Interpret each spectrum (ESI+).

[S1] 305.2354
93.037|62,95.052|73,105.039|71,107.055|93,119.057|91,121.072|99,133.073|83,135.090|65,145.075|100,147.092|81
Formula: undetermined. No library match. Observed at 6.2 min.

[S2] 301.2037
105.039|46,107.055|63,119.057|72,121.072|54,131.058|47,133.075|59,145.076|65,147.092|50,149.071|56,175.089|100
Low-mass fragments fit 145.076 C9H9N2+. Formula: undetermined. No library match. Observed at 6.2 min.

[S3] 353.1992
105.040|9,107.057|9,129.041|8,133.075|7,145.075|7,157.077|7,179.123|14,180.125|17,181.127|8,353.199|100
Formula: undetermined. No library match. Observed at 6.2 min.

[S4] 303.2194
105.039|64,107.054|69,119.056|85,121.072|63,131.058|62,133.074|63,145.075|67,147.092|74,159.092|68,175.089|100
Formula: undetermined. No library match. Observed at 6.2 min.

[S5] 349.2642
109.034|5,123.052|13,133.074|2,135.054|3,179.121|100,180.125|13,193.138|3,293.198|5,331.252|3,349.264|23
Formula candidates: C16H37N4O2S+ (score 0.29, explains 38%). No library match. Observed at 6.2 min.

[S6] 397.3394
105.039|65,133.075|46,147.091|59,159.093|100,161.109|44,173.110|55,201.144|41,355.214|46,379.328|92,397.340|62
Mass differences fit H2O to 379.328. Formula: undetermined. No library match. Observed at 6.2 min.

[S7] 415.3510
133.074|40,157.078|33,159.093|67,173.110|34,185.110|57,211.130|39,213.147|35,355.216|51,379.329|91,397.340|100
Mass differences fit H2O to 397.340, 2 H2O to 379.329. Formula: undetermined. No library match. Observed at 6.2 min.

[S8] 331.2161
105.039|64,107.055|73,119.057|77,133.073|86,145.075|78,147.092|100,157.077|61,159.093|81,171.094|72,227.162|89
Formula: undetermined. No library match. Observed at 6.2 min.

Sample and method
Organism or sample type: Sarcophyton trocheliophorum
Acquired on: maXis
Study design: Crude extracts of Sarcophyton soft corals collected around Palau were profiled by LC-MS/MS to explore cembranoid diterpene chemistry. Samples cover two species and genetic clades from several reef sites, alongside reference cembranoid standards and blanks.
Setting: Short Drop-Off
Latitude and longitude as deposited: 7.27 N, 134.53 E
Extract: dichloromethane-methanol (1:1)
Material: soft coral crude extract
Method: C18 reverse phase, ESI positive, maXis
Dataset: Sarcophyton coral samples from Palau
